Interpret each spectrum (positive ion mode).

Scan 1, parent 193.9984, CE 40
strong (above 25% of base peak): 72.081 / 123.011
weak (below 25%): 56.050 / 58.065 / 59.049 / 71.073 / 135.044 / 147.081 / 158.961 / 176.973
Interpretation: Ion CH10NO6P2+, likely [M+NH4]+ of CH6O6P2; structure open. The spectrum may be mixed. RT = 606 s

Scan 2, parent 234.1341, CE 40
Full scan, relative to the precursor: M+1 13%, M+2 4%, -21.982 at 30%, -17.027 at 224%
strong (above 25% of base peak): 111.044 [C6H7O2+] / 144.993 / 155.070 [C8H11O3+ loss of C2H9NO2] / 173.081 [C8H13O4+ loss of C2H7NO] / 217.108 [C10H17O5+ loss of NH3]
weak (below 25%): 55.055 / 83.049 [C5H7O+] / 89.060 [C4H9O2+] / 101.060 [C5H9O2+] / 112.074 / 129.055 [C6H9O3+] / 178.124 / 199.098 / 218.155
Interpretation: [M+NH4]+ of C10H16O5; probably Lactone G (AA-DEG), O=C1CCCCC(=O)OCCOCCO1 or a near isomer. Estimated probability 0.81. RT = 605 s.
Structure candidates for C10H16O5 [M+NH4]+, most likely first: Lactone G (AA-DEG), O=C1CCCCC(=O)OCCOCCO1, p=0.41; other, p=0.59

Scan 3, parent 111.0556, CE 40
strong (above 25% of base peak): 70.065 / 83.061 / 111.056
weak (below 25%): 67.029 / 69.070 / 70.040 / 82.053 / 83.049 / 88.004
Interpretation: Ion C5H7N2O+, likely [M+H]+ of C5H6N2O; structure open. The spectrum may be mixed. RT = 604 s

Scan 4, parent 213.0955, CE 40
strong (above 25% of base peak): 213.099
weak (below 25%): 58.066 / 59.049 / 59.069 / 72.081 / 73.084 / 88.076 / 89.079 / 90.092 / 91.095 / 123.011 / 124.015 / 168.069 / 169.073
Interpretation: Fragments with one fitting formula: 90.092 C4H12NO+, 88.076 C4H10NO+, 59.049 C3H7O+, 58.066 C3H8N+. The spectrum may be mixed. RT = 605 s

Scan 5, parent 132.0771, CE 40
strong (above 25% of base peak): 90.055 [C3H8NO2+ loss of CH2N2] / 132.077 [precursor]
weak (below 25%): 86.060 / 88.076 / 126.159 / 128.956
Interpretation: Ion C4H10N3O2+, likely [M+H]+ of C4H9N3O2; structure open. Likely class: Carboxylic acids and derivatives. Estimated probability 0.90. The spectrum may be mixed. RT = 603 s.
Structure candidates for C4H9N3O2 [M+H]+, most likely first: Creatine, CN(CC(=O)O)C(=N)N, p=0.48; other, p=0.52

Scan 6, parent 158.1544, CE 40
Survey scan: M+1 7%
strong (above 25% of base peak): 158.154 [precursor]
weak (below 25%): 57.070 [C4H9+] / 58.065 [C3H8N+] / 70.065 [C4H8N+ loss of C5H12O] / 72.081 [C4H10N+ loss of C5H10O] / 75.936 / 76.933 / 85.065 [C5H9O+ loss of C4H11N] / 93.946 / 95.086 [C7H11+ loss of C2H9NO] / 102.092 [C5H12NO+ loss of C4H8] / 112.076 / 113.071 / 115.964 / 116.962 / 117.960 / 123.117 [C9H15+ loss of H2O + NH3] / 134.972
Interpretation: Best ion formula, uncertain: C9H20NO+. Estimated probability 0.59. RT = 603 s

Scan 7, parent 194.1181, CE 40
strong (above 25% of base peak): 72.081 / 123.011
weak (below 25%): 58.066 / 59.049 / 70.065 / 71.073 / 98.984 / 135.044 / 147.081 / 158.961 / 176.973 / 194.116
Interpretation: Fragments with one fitting formula: 72.081 C4H10N+. The spectrum may be mixed. RT = 604 s

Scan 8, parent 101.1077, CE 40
strong (above 25% of base peak): 59.061 [C2H7N2+ loss of C3H6] / 101.108 [precursor]
weak (below 25%): 52.941 / 55.055 [C4H7+ loss of CH6N2] / 77.032 / 82.994
Interpretation: Ion C5H13N2+, likely [M+H]+ of C5H12N2; structure open. Estimated probability 0.74. The spectrum may be mixed. RT = 605 s.
Structure candidates for C5H12N2 [M+H]+, most likely first: 1-cyclobutyl-1-methylhydrazine, CN(N)C1CCC1, p=0.28; 1-but-3-enyl-1-methylhydrazine, C=CCCN(C)N, p=0.05; 1-(cyclopropylmethyl)-1-methylhydrazine, CN(N)CC1CC1, p=0.03; (1,2-dimethylcyclopropyl)hydrazine, CC1CC1(C)NN, p=0.03; other, p=0.61

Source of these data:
Instrument: Thermo Q Exactive HF-X Orbitrap
Run type: pooled QC
Method: positive ion data-dependent MS/MS
Run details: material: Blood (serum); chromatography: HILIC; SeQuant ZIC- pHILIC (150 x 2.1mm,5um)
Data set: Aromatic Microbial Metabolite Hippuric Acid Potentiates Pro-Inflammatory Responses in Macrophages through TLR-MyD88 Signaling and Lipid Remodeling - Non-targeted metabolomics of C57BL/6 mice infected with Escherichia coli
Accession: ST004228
